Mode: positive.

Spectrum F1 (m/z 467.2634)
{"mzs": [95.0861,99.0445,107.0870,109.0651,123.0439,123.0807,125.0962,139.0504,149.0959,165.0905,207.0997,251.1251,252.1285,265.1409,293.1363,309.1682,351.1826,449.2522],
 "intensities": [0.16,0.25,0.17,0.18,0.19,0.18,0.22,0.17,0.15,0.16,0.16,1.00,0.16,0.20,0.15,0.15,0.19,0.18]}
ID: Mass differences fit H2O to 449.2522. Low-mass fragments fit 139.0504 C6H7N2O2+, 125.0962 C8H13O+, 109.0651 C7H9O+, 99.0445 C5H7O2+, 95.0861 C7H11+. No confident formula. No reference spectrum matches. Observed at 214 s.

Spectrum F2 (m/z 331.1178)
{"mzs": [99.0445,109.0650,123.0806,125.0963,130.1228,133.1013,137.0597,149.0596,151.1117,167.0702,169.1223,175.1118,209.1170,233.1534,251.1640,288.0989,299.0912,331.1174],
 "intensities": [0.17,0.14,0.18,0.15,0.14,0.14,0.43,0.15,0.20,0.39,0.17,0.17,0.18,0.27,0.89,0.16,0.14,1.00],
 "assignment": ["C5H7O2+","C7H9O+","","C8H13O+","","C10H13+ (loss of C8H6O6)","C8H9O2+ (loss of C10H10O4)","C9H9O2+ (loss of C9H10O4)","C10H15O+ (loss of C8H4O5)","C9H11O3+ (loss of C9H8O3)","","C12H15O+ (loss of C6H4O5)","","","","C16H16O5+•","C17H15O5+ (loss of CH4O)","C18H19O6+ (precursor)"]}
ID: Best ion formula, uncertain: C18H19O6+. A better scan would help confirm this. Confidence 0.71. Observed at 213 s.

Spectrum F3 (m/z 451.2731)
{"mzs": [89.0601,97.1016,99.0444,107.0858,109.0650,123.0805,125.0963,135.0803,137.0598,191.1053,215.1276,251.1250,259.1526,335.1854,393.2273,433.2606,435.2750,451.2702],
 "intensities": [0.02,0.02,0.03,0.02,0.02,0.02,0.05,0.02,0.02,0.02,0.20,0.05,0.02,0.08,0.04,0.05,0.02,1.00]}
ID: Low-mass fragments fit 125.0963 C8H13O+, 109.0650 C7H9O+, 107.0858 C8H11+, 99.0444 C5H7O2+, 97.1016 C7H13+, 89.0601 C4H9O2+. No confident formula. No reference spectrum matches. Observed at 202 s.

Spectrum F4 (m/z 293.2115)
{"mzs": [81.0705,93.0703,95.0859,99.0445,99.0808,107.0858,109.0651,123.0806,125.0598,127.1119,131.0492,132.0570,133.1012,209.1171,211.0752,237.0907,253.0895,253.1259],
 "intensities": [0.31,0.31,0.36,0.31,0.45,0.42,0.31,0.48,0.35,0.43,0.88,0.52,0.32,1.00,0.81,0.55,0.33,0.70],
 "assignment": ["C6H9+","C7H9+","C7H11+ (loss of C11H18O3)","C5H7O2+ (loss of C13H22O)","C6H11O+ (loss of C12H18O2)","C8H11+ (loss of C10H18O3)","C7H9O+ (loss of C11H20O2)","","C7H9O2+ (loss of C11H20O)","C8H15O+ (loss of C10H14O2)","C9H7O+ (loss of C9H22O2)","C9H8O+•","C10H13+ (loss of C8H16O3)","C12H17O3+ (loss of C6H12)","","","",""]}
ID: Ion C18H29O3+, likely [M+H]+ of C18H28O3; structure open. Confidence 0.71. Observed at 214 s.

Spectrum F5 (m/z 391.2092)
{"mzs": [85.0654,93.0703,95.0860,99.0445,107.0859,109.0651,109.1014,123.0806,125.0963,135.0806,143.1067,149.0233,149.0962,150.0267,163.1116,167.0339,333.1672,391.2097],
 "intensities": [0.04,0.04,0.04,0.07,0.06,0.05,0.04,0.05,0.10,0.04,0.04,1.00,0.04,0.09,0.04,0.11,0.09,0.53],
 "assignment": ["C5H9O+","","C7H11+","C5H7O2+","C8H11+","C7H9O+","","","C8H13O+","C9H11O+","","C8H5O3+","C10H13O+","","C11H15O+","C8H7O4+","","C22H31O6+ (precursor)"]}
ID: Best ion formula, uncertain: C22H31O6+. A better scan would help confirm this. Confidence 0.71. Observed at 201 s.

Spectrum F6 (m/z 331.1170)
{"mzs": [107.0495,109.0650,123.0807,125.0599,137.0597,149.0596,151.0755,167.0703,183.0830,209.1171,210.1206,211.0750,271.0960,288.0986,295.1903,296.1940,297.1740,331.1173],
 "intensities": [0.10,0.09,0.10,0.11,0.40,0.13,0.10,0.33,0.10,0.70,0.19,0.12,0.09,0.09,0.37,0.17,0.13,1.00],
 "assignment": ["C7H7O+","C7H9O+","","C7H9O2+","C8H9O2+ (loss of C10H10O4)","C9H9O2+ (loss of C9H10O4)","C9H11O2+ (loss of C9H8O4)","C9H11O3+ (loss of C9H8O3)","","","","C14H11O2+ (loss of C4H8O4)","C16H15O4+ (loss of C2H4O2)","C16H16O5+•","","","","C18H19O6+ (precursor)"]}
ID: Best ion formula, uncertain: C18H19O6+. A better scan would help confirm this. Confidence 0.78. Observed at 207 s.

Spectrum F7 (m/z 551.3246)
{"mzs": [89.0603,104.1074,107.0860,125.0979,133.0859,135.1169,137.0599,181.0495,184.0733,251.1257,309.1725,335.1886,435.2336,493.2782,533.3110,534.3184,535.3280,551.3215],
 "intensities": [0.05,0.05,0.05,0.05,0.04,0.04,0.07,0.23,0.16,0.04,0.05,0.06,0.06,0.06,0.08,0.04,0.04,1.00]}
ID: Low-mass fragments fit 135.1169 C10H15+, 133.0859 C6H13O3+, 107.0860 C8H11+, 104.1074 C5H14NO+, 89.0603 C4H9O2+. Often a marker: 133.0859 (polyethylene glycol unit), 104.1074 (choline), 89.0603 (polyethylene glycol unit); isomers are possible. No confident formula. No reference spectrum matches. Observed at 212 s.

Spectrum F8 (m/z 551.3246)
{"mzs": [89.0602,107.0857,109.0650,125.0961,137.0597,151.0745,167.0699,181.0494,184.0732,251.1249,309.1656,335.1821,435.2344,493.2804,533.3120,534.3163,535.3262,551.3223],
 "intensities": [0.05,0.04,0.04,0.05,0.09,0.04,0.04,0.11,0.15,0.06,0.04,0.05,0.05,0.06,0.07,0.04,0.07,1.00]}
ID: Low-mass fragments fit 125.0961 C8H13O+, 109.0650 C7H9O+, 107.0857 C8H11+, 89.0602 C4H9O2+. Often a marker: 89.0602 (polyethylene glycol unit); isomers are possible. No confident formula. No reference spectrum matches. Observed at 207 s.

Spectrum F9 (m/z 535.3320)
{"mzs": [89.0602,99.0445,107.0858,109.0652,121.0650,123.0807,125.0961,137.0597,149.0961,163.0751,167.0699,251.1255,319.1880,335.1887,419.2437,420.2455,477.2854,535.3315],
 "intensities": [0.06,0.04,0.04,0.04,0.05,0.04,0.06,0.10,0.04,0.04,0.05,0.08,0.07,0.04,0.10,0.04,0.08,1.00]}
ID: Low-mass fragments fit 149.0961 C10H13O+, 125.0961 C8H13O+, 121.0650 C8H9O+, 109.0652 C7H9O+, 107.0858 C8H11+, 99.0445 C5H7O2+, 89.0602 C4H9O2+. Often a marker: 89.0602 (polyethylene glycol unit); isomers are possible. No confident formula. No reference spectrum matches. Observed at 216 s.

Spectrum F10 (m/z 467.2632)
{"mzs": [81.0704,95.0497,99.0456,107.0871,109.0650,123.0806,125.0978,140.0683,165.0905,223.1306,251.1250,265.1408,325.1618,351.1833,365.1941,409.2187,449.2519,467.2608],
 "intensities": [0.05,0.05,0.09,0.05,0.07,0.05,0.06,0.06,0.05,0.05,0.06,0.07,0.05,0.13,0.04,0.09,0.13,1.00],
 "assignment": ["C6H9+","C6H7O+","","","C7H9O+","","","","C10H13O2+","C11H20NaO3+","C12H20NaO4+","C13H22NaO4+","C15H26NaO6+ (loss of C8H14O2)","","C18H30NaO6+ (loss of C5H10O2)","C20H34NaO7+ (loss of C3H6O)","C23H38NaO7+ (loss of H2O)","C23H40NaO8+ (precursor)"]}
ID: Ion C23H40NaO8+, likely [M+Na]+ of C23H40O8; structure open. A better scan would help confirm this. Confidence 0.78. Observed at 202 s.

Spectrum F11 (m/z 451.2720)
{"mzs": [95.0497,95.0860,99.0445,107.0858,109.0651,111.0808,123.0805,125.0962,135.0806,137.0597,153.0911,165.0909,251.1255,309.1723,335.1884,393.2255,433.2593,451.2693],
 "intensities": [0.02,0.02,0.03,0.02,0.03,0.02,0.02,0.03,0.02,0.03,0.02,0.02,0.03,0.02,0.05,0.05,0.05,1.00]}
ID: Low-mass fragments fit 135.0806 C9H11O+, 125.0962 C8H13O+, 111.0808 C7H11O+, 109.0651 C7H9O+, 107.0858 C8H11+, 99.0445 C5H7O2+, 95.0860 C7H11+, 95.0497 C6H7O+. No confident formula. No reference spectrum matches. Observed at 208 s.

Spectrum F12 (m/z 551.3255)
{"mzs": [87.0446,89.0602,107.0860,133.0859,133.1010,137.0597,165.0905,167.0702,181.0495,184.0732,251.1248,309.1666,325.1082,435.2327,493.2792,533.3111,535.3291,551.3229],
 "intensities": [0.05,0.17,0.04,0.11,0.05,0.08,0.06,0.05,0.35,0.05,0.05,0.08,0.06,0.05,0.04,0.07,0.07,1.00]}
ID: Low-mass fragments fit 133.1010 C10H13+, 133.0859 C6H13O3+, 107.0860 C8H11+, 89.0602 C4H9O2+, 87.0446 C4H7O2+. Often a marker: 133.0859 (polyethylene glycol unit), 89.0602 (polyethylene glycol unit); isomers are possible. No confident formula. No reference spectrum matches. Observed at 200 s.

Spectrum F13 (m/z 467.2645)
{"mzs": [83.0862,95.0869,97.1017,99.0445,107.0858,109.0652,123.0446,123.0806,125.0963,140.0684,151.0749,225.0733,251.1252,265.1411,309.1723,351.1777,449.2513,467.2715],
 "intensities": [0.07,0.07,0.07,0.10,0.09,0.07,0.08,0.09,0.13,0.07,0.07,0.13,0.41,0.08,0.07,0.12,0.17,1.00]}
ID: Low-mass fragments fit 125.0963 C8H13O+, 123.0446 C7H7O2+, 109.0652 C7H9O+, 107.0858 C8H11+, 99.0445 C5H7O2+, 97.1017 C7H13+, 83.0862 C6H11+. No confident formula. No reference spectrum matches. Observed at 208 s.

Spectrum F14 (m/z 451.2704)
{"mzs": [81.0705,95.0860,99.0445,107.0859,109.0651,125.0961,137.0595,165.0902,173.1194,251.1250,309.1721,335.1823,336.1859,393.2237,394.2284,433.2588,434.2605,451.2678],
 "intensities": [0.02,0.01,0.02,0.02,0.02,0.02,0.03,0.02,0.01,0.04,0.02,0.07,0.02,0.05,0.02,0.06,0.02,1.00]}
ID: Low-mass fragments fit 125.0961 C8H13O+, 109.0651 C7H9O+, 107.0859 C8H11+, 99.0445 C5H7O2+, 95.0860 C7H11+, 81.0705 C6H9+. No confident formula. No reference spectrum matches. Observed at 214 s.

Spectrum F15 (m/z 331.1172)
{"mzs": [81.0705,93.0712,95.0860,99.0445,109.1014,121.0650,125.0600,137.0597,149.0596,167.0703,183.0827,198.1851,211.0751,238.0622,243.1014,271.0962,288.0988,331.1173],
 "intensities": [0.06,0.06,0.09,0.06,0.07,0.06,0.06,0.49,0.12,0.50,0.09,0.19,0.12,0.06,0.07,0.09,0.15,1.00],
 "assignment": ["C6H9+","","C7H11+","C5H7O2+","C8H13+","C8H9O+","C7H9O2+","C8H9O2+ (loss of C10H10O4)","C9H9O2+ (loss of C9H10O4)","C9H11O3+ (loss of C9H8O3)","","","C14H11O2+ (loss of C4H8O4)","C15H10O3+•","C15H15O3+ (loss of C3H4O3)","C16H15O4+ (loss of C2H4O2)","C16H16O5+•","C18H19O6+ (precursor)"]}
ID: Ion C18H19O6+, likely [M+H]+ of C18H18O6; structure open. Confidence 0.79. Observed at 220 s.

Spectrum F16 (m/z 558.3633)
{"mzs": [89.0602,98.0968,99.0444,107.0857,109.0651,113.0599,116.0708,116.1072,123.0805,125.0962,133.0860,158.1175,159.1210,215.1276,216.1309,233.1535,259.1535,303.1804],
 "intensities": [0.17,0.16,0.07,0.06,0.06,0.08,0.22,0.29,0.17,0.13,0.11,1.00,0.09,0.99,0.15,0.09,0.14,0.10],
 "assignment": ["C4H9O2+","C6H12N+","C5H7O2+","C8H11+","C7H9O+","C6H9O2+","C5H10NO2+","C6H14NO+","","C8H13O+","C6H13O3+","C8H16NO2+","","C11H19O4+","","C15H21O2+","C13H23O5+","C15H27O6+"]}
ID: Best ion formula, uncertain: C29H52NO9+. Confidence 0.83. Observed at 205 s.

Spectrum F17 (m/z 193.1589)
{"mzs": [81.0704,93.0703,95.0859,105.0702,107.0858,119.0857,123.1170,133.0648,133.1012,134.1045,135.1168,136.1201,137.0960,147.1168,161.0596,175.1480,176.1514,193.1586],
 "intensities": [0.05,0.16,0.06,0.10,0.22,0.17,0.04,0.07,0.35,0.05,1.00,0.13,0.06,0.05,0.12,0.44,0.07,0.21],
 "assignment": ["C6H9+ (loss of C7H12O)","C7H9+ (loss of C6H12O)","C7H11+ (loss of C6H10O)","C8H9+ (loss of C5H12O)","C8H11+ (loss of C5H10O)","C9H11+ (loss of C4H10O)","C9H15+ (loss of C4H6O)","","C10H13+ (loss of C3H8O)","","C10H15+ (loss of C3H6O)","","C9H13O+ (loss of C4H8)","C11H15+ (loss of C2H6O)","","C13H19+ (loss of H2O)","","C13H21O+ (precursor)"]}
ID: Ion C13H21O+, likely [M+H]+ of C13H20O; structure open. Confidence 0.80. Observed at 212 s.
Possible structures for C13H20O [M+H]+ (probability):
Ionone, CC(=O)C=CC1C(C)=CCCC1(C)C, p=4%
1-(3-methyl-6-prop-1-en-2-ylcyclohex-2-en-1-yl)propan-2-one, C=C(C)C1CCC(C)=CC1CC(C)=O, p=4%
pseudoionone, CC(=O)C=CC=C(C)CCC=C(C)C, p=4%
none of these, p=88%

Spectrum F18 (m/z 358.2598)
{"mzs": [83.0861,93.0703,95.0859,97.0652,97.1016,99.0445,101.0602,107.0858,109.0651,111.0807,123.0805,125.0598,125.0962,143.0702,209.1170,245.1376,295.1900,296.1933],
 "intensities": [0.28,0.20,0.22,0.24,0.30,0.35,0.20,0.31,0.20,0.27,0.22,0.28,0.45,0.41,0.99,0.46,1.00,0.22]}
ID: Low-mass fragments fit 125.0962 C8H13O+, 125.0598 C7H9O2+, 111.0807 C7H11O+, 109.0651 C7H9O+, 107.0858 C8H11+, 101.0602 C5H9O2+, 99.0445 C5H7O2+, 97.1016 C7H13+, 97.0652 C6H9O+, 95.0859 C7H11+, 93.0703 C7H9+, 83.0861 C6H11+. Candidate ion formulas, none certain: C19H36NO5+ 0.39. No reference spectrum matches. Observed at 202 s.

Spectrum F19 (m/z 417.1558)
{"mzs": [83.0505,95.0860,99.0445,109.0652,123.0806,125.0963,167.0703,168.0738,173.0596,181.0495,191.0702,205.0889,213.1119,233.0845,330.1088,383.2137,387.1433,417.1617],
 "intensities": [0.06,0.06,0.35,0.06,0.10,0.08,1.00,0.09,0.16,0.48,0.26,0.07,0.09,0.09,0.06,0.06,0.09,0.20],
 "assignment": ["","C7H11+","C5H7O2+","C7H9O+","","C8H13O+","C9H11O3+","","C11H9O2+","C9H9O4+","C11H11O3+","","C11H17O4+","","","","C21H23O7+ (loss of CH2O)",""]}
ID: Ion C22H25O8+, likely [M+H]+ of C22H24O8; structure open. Confidence 0.80. Observed at 213 s.
Possible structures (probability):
COc1cc(C2OCC3C(c4cc(OC)c5c(c4)OCO5)OCC23)cc(OC)c1O as [M+H]+, p=7%
COc1cc(C2OCC3C(c4cc(OC)c(O)c(OC)c4)OCC23)cc(C=O)c1O as [M+H]+, p=4%
Ciwujiatone, COc1cc(C(=O)C2COC(c3cc(OC)c(O)c(OC)c3)C2CO)cc(OC)c1O as [M+H-H2O]+, p=4%
1-Acetoxypinoresinol, COc1cc(C2OCC3(OC(C)=O)C(c4ccc(O)c(OC)c4)OCC23)ccc1O as [M+H]+, p=4%
none of these, p=81%

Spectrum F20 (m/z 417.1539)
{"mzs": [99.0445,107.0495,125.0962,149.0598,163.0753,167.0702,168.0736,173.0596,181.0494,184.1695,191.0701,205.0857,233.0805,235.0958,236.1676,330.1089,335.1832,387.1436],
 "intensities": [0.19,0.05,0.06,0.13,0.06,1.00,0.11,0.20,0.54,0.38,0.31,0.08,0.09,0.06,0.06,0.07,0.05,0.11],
 "assignment": ["C5H7O2+","C7H7O+","C8H13O+","C9H9O2+","C10H11O2+","C9H11O3+","","C11H9O2+","C9H9O4+","","C11H11O3+","C12H13O3+","C13H13O4+ (loss of C9H12O4)","C13H15O4+ (loss of C9H10O4)","","","","C21H23O7+ (loss of CH2O)"]}
ID: Best ion formula, uncertain: C22H25O8+. A better scan would help confirm this. Confidence 0.85. Observed at 219 s.

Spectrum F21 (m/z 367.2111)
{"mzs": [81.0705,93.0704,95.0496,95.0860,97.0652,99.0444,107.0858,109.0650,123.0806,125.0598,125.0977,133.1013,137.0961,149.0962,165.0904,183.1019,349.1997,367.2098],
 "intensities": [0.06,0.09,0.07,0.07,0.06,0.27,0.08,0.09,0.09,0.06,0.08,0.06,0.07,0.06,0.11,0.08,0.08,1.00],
 "assignment": ["C6H9+","C7H9+","C6H7O+","C7H11+","C6H9O+","C5H7O2+","C8H11+","C7H9O+","","C7H9O2+","","C10H13+","C9H13O+","C10H13O+","C10H13O2+","C10H15O3+ (loss of C10H16O3)","C20H29O5+ (loss of H2O)","C20H31O6+ (precursor)"]}
ID: Best ion formula, uncertain: C20H31O6+. Confidence 0.67. Observed at 206 s.

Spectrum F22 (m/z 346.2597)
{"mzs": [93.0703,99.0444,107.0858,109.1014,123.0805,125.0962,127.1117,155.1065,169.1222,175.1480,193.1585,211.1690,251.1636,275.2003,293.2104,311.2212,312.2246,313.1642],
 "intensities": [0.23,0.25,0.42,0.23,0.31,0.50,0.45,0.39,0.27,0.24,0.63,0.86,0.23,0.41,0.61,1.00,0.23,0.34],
 "assignment": ["C7H9+","C5H7O2+","C8H11+","C8H13+","","C8H13O+","C8H15O+","C9H15O2+ (loss of C9H21NO3)","C10H17O2+ (loss of C8H19NO3)","C13H19+ (loss of C5H17NO5)","","C13H23O2+ (loss of C5H13NO3)","C15H23O3+ (loss of C3H13NO2)","C18H27O2+ (loss of H9NO3)","C18H29O3+ (loss of 2 H2O + NH3)","C18H31O4+ (loss of H2O + NH3)","",""]}
ID: Ion C18H36NO5+, likely [M+NH4]+ of C18H32O5; structure open. Confidence 0.89. Observed at 202 s.

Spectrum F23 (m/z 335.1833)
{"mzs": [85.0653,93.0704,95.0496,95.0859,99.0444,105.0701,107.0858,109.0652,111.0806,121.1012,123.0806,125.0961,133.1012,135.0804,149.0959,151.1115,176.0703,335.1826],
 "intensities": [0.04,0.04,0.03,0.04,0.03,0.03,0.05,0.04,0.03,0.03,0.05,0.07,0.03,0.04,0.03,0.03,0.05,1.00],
 "assignment": ["C5H9O+","C7H9+","C6H7O+","C7H11+","C5H7O2+","C8H9+","C8H11+","C7H9O+","C7H11O+","C9H13+","","C8H13O+","C10H13+","C9H11O+","C10H13O+ (loss of C7H15NaO4)","C10H15O+ (loss of C7H13NaO4)","","C17H28NaO5+ (precursor)"]}
ID: Best ion formula, uncertain: C17H28NaO5+. Another ion of the same compound would help confirm this. Confidence 0.66. Observed at 202 s.

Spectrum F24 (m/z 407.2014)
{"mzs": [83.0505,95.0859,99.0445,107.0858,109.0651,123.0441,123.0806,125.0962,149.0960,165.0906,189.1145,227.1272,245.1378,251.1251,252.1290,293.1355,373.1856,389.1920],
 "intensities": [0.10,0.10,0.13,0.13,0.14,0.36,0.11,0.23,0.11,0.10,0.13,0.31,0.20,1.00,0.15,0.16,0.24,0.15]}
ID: Mass differences fit H2O to 389.1920. Low-mass fragments fit 125.0962 C8H13O+, 123.0441 C7H7O2+, 109.0651 C7H9O+, 107.0858 C8H11+, 99.0445 C5H7O2+, 95.0859 C7H11+. No confident formula. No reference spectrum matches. Observed at 203 s.

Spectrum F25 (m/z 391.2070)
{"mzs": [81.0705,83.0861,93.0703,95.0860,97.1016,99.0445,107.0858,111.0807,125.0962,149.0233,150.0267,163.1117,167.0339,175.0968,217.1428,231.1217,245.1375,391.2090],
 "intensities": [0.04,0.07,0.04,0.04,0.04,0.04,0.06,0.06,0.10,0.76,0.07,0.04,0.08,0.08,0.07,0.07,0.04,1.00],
 "assignment": ["C6H9+","C6H11+","C7H9+","C7H11+","C7H13+","C5H7O2+","C8H11+","C7H11O+","C8H13O+","C8H5O3+","","C11H15O+","C8H7O4+","C8H15O4+","C11H21O4+ (loss of C9H11NaO2)","","C12H21O5+ (loss of C8H11NaO)","C20H32NaO6+ (precursor)"]}
ID: Best ion formula, uncertain: C20H32NaO6+. A better scan would help confirm this. Confidence 0.65. Observed at 212 s.

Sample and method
Species: Homo sapiens
Acquired on: Q Exactive
Material: skin swab
Dataset: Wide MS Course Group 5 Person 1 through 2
